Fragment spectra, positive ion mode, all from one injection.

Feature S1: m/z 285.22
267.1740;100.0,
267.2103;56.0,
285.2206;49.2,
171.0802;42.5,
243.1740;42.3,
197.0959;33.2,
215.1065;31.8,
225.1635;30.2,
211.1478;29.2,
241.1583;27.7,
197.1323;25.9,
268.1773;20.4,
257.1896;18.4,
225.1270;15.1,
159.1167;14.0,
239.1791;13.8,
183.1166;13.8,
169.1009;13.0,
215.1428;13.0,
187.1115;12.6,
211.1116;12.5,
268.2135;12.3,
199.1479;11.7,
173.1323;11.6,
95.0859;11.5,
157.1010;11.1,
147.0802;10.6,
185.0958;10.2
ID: Small ions: 173.1323 C13H17+, 169.1009 C13H13+, 159.1167 C12H15+, 157.1010 C12H13+, 95.0859 C7H11+. Formula: undetermined. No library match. Elutes at 48.2 min.

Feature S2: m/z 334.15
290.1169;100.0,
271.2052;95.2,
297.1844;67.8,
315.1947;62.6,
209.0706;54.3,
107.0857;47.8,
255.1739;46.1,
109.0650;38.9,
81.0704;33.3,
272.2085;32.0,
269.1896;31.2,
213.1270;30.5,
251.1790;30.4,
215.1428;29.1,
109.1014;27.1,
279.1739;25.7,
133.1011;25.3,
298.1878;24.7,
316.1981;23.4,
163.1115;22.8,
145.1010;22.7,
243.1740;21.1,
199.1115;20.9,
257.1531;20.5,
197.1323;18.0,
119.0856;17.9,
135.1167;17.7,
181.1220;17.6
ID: Probably not a sample metabolite as such: calcium adduct ion, CaC17H27N2Cl+. Elutes at 48.3 min.

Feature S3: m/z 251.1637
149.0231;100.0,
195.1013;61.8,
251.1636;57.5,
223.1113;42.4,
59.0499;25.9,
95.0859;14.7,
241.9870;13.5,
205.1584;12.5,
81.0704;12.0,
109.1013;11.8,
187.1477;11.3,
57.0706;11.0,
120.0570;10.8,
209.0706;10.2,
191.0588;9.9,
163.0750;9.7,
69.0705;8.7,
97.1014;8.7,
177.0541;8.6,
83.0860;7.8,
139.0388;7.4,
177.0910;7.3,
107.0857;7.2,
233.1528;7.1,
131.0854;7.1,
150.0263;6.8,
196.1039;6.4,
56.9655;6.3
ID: Small ions: 139.0388 C7H7O3+, 131.0854 C10H11+, 109.1013 C8H13+, 107.0857 C8H11+, 97.1014 C7H13+, 95.0859 C7H11+. Formula: undetermined. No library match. Elutes at 48.3 min.

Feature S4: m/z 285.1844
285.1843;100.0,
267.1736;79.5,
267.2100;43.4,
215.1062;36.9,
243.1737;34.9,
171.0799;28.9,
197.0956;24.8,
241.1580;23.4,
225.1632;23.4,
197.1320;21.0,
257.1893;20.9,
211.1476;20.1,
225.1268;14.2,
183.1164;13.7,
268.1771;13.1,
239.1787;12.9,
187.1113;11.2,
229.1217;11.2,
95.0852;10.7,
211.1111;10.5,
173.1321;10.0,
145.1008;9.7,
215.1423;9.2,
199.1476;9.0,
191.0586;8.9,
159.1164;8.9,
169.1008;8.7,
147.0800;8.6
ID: Small ions: 173.1321 C13H17+, 171.0799 C12H11O+, 169.1008 C13H13+, 159.1164 C12H15+, 147.0800 C10H11O+, 145.1008 C11H13+, 95.0852 C7H11+. Formula: undetermined. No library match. Elutes at 48.3 min.

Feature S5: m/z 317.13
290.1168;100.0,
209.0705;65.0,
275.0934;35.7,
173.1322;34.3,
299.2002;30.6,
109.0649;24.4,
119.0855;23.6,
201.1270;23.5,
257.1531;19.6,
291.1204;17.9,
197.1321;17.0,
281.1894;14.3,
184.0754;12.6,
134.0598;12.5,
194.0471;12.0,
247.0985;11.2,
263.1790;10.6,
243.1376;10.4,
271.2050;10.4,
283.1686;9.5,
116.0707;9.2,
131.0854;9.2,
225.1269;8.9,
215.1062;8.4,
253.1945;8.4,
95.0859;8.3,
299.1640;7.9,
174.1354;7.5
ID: Probably not a sample metabolite as such: calcium adduct ion, CaC14H24NO3Na+. Elutes at 48.3 min.

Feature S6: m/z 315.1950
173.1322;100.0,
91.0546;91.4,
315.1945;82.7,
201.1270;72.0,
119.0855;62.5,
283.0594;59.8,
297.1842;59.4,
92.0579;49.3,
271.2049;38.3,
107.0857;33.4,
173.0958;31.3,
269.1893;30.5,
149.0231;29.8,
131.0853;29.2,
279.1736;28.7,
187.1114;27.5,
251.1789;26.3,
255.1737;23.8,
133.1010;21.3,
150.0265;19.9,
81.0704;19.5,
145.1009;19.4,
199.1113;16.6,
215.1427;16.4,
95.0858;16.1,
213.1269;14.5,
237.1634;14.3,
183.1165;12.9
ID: Small ions: 173.1322 C13H17+, 145.1009 C11H13+, 133.1010 C10H13+, 131.0853 C10H11+, 119.0855 C9H11+, 107.0857 C8H11+, 95.0858 C7H11+, 91.0546 C7H7+. Possible markers: 91.0546 (benzyl or tropylium). Formula: undetermined. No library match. Elutes at 48.3 min.

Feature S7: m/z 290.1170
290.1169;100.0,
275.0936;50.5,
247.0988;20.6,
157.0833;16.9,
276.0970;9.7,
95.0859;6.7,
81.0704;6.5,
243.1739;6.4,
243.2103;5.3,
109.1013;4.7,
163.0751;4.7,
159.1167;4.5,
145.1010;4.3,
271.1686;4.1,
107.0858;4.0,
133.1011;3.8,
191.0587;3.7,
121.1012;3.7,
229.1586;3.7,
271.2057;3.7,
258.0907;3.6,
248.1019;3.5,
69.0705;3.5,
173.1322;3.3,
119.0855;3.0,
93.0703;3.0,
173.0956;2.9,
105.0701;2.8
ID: Small ions: 159.1167 C12H15+, 133.1011 C10H13+, 121.1012 C9H13+, 119.0855 C9H11+, 109.1013 C8H13+, 107.0858 C8H11+, 105.0701 C8H9+, 95.0859 C7H11+. Formula: undetermined. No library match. Elutes at 48.4 min.

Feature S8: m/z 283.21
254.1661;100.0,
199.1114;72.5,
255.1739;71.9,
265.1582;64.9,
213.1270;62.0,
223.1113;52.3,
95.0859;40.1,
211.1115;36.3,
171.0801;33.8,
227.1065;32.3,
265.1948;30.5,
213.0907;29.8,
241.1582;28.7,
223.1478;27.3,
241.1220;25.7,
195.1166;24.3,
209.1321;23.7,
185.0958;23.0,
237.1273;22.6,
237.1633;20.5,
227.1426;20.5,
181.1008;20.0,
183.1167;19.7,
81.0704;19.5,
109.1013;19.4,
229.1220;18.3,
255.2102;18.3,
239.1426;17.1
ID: Small ions: 109.1013 C8H13+, 95.0859 C7H11+. Formula: undetermined. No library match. Elutes at 48.4 min.

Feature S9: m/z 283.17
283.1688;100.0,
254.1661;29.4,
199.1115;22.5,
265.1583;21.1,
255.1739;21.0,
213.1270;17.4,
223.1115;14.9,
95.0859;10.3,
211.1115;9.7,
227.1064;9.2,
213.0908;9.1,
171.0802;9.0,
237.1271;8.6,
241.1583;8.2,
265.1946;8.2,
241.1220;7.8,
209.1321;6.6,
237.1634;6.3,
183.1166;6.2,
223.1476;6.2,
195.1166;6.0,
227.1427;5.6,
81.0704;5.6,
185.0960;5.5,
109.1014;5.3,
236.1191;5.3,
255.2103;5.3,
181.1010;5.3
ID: Small ions: 109.1014 C8H13+, 95.0859 C7H11+. Formula: undetermined. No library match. Elutes at 48.4 min.

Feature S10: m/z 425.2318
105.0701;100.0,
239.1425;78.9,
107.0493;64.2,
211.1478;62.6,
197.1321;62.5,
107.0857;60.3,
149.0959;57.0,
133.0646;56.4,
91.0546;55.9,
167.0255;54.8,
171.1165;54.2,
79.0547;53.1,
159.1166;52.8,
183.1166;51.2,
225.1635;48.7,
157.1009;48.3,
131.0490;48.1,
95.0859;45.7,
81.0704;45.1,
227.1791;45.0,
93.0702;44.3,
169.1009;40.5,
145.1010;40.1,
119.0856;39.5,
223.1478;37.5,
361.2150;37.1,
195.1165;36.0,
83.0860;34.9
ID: Small ions: 171.1165 C13H15+, 169.1009 C13H13+, 159.1166 C12H15+, 157.1009 C12H13+, 149.0959 C10H13O+, 145.1010 C11H13+, 119.0856 C9H11+, 107.0857 C8H11+, 107.0493 C7H7O+, 105.0701 C8H9+, 95.0859 C7H11+, 93.0702 C7H9+, 91.0546 C7H7+. Possible markers: 91.0546 (benzyl or tropylium). Formula: undetermined. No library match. Elutes at 48.4 min.

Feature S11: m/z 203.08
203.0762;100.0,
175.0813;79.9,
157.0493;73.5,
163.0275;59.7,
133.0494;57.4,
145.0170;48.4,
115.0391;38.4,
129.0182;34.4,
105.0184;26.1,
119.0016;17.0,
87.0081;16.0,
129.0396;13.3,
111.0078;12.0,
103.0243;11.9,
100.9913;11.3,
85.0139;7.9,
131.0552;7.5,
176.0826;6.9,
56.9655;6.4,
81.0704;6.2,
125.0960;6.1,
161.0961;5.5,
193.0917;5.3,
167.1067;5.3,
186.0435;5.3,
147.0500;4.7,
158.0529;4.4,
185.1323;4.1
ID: Small ions: 157.0493 C7H9O4+, 133.0494 C5H9O4+, 129.0182 C5H5O4+, 125.0960 C8H13O+. Formula: undetermined. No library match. Elutes at 48.5 min.

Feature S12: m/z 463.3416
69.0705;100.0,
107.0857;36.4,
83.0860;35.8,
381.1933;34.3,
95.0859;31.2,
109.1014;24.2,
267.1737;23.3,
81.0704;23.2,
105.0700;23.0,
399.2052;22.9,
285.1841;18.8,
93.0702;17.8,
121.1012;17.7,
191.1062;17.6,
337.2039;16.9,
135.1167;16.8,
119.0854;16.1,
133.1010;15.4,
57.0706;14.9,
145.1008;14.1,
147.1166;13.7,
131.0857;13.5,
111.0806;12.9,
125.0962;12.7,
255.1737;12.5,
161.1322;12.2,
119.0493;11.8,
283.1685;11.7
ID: Small ions: 161.1322 C12H17+, 147.1166 C11H15+, 145.1008 C11H13+, 135.1167 C10H15+, 133.1010 C10H13+, 131.0857 C10H11+, 125.0962 C8H13O+, 121.1012 C9H13+, 119.0854 C9H11+, 111.0806 C7H11O+, 109.1014 C8H13+, 107.0857 C8H11+, 105.0700 C8H9+, 95.0859 C7H11+, 93.0702 C7H9+. Formula: undetermined. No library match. Elutes at 48.5 min.

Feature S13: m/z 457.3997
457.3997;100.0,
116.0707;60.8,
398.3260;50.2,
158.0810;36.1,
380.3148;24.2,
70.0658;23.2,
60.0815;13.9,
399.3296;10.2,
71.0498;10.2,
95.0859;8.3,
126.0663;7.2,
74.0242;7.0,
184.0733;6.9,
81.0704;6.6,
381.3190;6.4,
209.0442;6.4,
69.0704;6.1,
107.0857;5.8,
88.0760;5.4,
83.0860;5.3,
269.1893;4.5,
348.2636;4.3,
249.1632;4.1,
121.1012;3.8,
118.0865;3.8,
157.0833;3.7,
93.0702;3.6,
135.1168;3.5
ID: Small ions: 158.0810 C7H12NO3+, 135.1168 C10H15+, 126.0663 C5H8N3O+, 121.1012 C9H13+, 118.0865 C5H12NO2+, 116.0707 C5H10NO2+, 107.0857 C8H11+, 95.0859 C7H11+, 93.0702 C7H9+, 88.0760 C4H10NO+. Formula: undetermined. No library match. Elutes at 48.5 min.

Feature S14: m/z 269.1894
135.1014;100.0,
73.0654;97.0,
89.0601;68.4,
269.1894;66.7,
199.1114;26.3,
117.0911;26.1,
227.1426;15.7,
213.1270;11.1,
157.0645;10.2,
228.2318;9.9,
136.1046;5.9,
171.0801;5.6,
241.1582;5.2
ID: Small ions: 135.1014 C6H15O3+. Formula: undetermined. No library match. Elutes at 48.5 min.

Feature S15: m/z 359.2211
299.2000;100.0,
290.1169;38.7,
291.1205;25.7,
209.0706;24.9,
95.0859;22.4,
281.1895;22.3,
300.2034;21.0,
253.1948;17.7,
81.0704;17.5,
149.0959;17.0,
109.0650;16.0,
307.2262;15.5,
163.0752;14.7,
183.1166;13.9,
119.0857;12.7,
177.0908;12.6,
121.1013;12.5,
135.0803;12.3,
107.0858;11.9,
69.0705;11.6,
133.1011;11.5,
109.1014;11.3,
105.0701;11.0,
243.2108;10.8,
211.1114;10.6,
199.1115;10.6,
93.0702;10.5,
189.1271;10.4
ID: Small ions: 149.0959 C10H13O+, 135.0803 C9H11O+, 133.1011 C10H13+, 121.1013 C9H13+, 119.0857 C9H11+, 109.1014 C8H13+, 109.0650 C7H9O+, 107.0858 C8H11+, 105.0701 C8H9+, 93.0702 C7H9+. Formula: undetermined. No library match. Elutes at 48.5 min.

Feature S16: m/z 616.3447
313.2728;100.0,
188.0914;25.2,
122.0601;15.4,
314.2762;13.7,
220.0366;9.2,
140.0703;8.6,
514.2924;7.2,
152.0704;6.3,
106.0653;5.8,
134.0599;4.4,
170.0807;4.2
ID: Small ions: 152.0704 C8H10NO2+, 140.0703 C7H10NO2+, 122.0601 C7H8NO+, 106.0653 C7H8N+. Formula: undetermined. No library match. Elutes at 48.5 min.

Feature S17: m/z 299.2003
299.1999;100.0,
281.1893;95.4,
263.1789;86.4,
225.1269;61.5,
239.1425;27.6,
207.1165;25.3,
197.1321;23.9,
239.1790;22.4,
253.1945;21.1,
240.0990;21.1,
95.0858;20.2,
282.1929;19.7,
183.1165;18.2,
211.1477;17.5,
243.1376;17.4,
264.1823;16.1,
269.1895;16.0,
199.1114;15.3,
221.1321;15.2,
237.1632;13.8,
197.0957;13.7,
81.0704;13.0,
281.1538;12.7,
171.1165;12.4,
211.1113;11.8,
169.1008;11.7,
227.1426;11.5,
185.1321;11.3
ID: Small ions: 171.1165 C13H15+, 169.1008 C13H13+, 95.0858 C7H11+. Formula: undetermined. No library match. Elutes at 48.5 min.

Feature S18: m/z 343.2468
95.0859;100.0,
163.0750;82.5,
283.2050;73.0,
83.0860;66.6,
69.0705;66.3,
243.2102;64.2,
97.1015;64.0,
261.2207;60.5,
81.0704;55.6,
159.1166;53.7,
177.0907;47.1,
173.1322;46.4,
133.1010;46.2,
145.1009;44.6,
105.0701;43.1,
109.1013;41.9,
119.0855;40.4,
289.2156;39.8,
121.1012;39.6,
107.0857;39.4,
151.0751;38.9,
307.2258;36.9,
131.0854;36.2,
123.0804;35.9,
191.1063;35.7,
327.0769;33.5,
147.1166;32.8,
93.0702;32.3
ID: Small ions: 173.1322 C13H17+, 159.1166 C12H15+, 147.1166 C11H15+, 145.1009 C11H13+, 133.1010 C10H13+, 131.0854 C10H11+, 123.0804 C8H11O+, 121.1012 C9H13+, 119.0855 C9H11+, 109.1013 C8H13+, 107.0857 C8H11+, 105.0701 C8H9+, 97.1015 C7H13+, 95.0859 C7H11+, 93.0702 C7H9+. Formula: undetermined. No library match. Elutes at 48.5 min.

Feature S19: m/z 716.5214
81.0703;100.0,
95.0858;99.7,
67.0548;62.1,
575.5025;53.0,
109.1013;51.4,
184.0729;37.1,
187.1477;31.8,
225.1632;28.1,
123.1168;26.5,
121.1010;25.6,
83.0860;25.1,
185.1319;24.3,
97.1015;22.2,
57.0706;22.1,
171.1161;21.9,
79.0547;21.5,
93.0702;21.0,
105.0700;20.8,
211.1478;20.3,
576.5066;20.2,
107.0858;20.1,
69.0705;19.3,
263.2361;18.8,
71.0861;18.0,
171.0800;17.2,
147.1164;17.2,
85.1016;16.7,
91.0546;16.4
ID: Small ions: 171.1161 C13H15+, 147.1164 C11H15+, 123.1168 C9H15+, 121.1010 C9H13+, 109.1013 C8H13+, 107.0858 C8H11+, 105.0700 C8H9+, 97.1015 C7H13+, 95.0858 C7H11+, 93.0702 C7H9+, 91.0546 C7H7+, 85.1016 C6H13+. Possible markers: 91.0546 (benzyl or tropylium). Formula: undetermined. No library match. Elutes at 48.6 min.

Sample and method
Organism or sample type: Aspergillus wentii
Acquired on: Q Exactive
Study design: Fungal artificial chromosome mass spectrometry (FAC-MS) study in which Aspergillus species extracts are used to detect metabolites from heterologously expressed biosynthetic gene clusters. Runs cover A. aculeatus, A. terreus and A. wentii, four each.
Title: FAC-MS A terreus
Accession: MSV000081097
